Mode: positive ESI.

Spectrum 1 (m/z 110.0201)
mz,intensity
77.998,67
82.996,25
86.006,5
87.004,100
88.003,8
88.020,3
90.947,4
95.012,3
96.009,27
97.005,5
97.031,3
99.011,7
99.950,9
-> Reads as magnesium adduct ion (MgC2H7O2Na+). Estimated probability 0.81. Retention time: 5.0 min.

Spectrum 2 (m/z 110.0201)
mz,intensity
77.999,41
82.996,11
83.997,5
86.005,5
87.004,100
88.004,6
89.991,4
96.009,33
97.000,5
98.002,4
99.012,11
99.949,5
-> Reads as magnesium adduct ion (MgC2H7O2Na+). Estimated probability 0.81. Retention time: 5.0 min.

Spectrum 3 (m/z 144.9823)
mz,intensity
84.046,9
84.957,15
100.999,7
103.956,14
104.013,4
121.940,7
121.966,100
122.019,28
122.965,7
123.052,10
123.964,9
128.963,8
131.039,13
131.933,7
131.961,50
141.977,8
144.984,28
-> Reads as inorganic or metal-containing ion. Estimated probability 0.80. Retention time: 5.0 min.

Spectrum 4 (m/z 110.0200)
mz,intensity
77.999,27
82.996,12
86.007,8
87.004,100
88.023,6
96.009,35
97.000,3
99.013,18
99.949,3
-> Reads as magnesium adduct ion (MgC2H7O2Na+). Estimated probability 0.81. Retention time: 5.0 min.

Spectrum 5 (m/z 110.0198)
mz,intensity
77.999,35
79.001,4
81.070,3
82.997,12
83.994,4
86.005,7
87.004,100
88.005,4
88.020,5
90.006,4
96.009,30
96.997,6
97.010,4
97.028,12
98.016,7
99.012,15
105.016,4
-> Reads as magnesium adduct ion (MgC2H7O2Na+). A better scan would help confirm this. Estimated probability 0.80. Retention time: 5.0 min.

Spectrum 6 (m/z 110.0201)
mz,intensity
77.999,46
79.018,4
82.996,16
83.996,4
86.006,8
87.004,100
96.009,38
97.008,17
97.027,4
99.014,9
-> Reads as magnesium adduct ion (MgC2H7O2Na+). Estimated probability 0.81. Retention time: 5.0 min.

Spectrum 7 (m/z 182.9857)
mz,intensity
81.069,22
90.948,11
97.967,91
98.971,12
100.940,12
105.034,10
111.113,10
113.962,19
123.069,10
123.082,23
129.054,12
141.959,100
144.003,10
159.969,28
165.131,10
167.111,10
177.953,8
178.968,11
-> Reads as inorganic or metal-containing ion. Estimated probability 0.65. Retention time: 5.1 min.

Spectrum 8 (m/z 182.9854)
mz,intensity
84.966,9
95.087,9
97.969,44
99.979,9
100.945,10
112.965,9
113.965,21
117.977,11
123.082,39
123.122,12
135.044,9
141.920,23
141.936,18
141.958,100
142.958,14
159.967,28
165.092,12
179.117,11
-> Reads as inorganic or metal-containing ion. Estimated probability 0.65. Retention time: 5.1 min.

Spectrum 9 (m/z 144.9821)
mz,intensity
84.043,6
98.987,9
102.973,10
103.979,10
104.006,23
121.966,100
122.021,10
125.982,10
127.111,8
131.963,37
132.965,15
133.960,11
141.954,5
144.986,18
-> Reads as inorganic or metal-containing ion. A better scan would help confirm this. Estimated probability 0.77. Retention time: 5.1 min.

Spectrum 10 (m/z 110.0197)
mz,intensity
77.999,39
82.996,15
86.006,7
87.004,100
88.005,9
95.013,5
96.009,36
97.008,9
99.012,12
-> Reads as magnesium adduct ion (MgC2H7O2Na+). Estimated probability 0.81. Retention time: 5.1 min.

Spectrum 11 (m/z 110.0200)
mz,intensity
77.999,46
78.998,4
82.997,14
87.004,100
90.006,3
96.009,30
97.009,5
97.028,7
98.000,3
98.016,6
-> Reads as magnesium adduct ion (MgC2H7O2Na+). Estimated probability 0.81. Retention time: 5.1 min.

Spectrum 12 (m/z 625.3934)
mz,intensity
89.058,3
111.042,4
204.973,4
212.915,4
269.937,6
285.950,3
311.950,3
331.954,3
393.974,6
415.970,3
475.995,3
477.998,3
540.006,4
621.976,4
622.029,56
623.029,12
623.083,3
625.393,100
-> Ion formula probably C34H57O10+. This spectrum alone may not be enough to confirm it. Retention time: 5.1 min.

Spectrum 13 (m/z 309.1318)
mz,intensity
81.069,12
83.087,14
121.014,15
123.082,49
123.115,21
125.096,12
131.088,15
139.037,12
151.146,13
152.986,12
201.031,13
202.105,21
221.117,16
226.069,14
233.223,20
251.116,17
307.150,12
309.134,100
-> Fragments with one fitting formula: 81.069 C6H9+. Retention time: 5.2 min.

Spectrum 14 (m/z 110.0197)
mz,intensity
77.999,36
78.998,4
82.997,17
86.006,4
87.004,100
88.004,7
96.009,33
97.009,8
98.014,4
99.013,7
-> Reads as magnesium adduct ion (MgC2H7O2Na+). Estimated probability 0.81. Retention time: 5.2 min.

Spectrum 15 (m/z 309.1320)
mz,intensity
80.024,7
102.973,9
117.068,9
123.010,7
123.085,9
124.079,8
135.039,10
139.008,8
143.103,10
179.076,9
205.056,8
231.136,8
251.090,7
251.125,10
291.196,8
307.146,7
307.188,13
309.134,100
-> Ion formula probably C16H21O6+. This spectrum alone may not be enough to confirm it. Retention time: 5.2 min.

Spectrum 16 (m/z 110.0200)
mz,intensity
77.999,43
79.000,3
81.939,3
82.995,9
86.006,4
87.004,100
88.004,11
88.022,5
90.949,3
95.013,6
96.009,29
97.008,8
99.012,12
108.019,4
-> Reads as magnesium adduct ion (MgC2H7O2Na+). Estimated probability 0.81. Retention time: 5.2 min.

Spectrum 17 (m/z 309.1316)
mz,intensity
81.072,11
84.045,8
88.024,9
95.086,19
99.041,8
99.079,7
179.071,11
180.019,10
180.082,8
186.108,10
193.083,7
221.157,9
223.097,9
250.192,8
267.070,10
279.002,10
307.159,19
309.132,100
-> Ion formula probably C11H21N2O8+. This spectrum alone may not be enough to confirm it. Retention time: 5.2 min.

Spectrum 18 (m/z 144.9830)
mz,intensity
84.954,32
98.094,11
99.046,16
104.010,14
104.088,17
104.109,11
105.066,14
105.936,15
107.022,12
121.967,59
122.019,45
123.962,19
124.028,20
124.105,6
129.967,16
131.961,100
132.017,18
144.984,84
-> Reads as iron adduct ion (FeC3H7NO2+). A better scan would help confirm this. Estimated probability 0.94. Retention time: 5.2 min.

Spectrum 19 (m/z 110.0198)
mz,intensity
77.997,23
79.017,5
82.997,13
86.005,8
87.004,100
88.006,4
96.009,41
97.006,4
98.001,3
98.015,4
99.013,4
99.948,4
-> Reads as magnesium adduct ion (MgC2H7O2Na+). Estimated probability 0.81. Retention time: 5.2 min.

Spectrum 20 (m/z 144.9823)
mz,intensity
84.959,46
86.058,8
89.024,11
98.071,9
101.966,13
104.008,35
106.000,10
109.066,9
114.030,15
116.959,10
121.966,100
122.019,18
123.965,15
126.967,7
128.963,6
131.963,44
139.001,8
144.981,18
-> Reads as inorganic or metal-containing ion. Estimated probability 0.80. Retention time: 5.2 min.

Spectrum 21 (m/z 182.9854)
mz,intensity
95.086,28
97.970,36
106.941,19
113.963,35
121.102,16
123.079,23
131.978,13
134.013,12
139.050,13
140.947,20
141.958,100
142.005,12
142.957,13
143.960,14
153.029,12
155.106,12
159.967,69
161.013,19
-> Reads as inorganic or metal-containing ion. Estimated probability 0.65. Retention time: 5.2 min.

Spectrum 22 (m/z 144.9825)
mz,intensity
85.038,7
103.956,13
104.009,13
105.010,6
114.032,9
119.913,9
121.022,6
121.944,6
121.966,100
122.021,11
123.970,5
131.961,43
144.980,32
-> Reads as iron adduct ion (FeC3H7NO2+). A better scan would help confirm this. Estimated probability 0.94. Retention time: 5.2 min.

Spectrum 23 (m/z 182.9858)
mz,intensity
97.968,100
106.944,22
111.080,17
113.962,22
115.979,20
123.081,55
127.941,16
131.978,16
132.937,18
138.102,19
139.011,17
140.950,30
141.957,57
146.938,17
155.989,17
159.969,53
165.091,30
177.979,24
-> Reads as inorganic or metal-containing ion. Estimated probability 0.65. Retention time: 5.2 min.

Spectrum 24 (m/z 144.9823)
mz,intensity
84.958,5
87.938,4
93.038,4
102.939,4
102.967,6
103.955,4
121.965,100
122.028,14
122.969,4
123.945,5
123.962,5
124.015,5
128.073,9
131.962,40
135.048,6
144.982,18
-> Reads as iron adduct ion (FeC3H7NO2+). A better scan would help confirm this. Estimated probability 0.94. Retention time: 5.3 min.

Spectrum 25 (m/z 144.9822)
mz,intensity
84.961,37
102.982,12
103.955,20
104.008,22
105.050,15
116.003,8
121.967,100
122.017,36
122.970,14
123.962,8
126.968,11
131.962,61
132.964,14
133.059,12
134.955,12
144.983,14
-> Reads as inorganic or metal-containing ion. Estimated probability 0.80. Retention time: 5.3 min.

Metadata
Mass spectrometer: maXis
Run type: blank
Method: maXis
Title: UCSF E lenta cultures of 30 isolates
MassIVE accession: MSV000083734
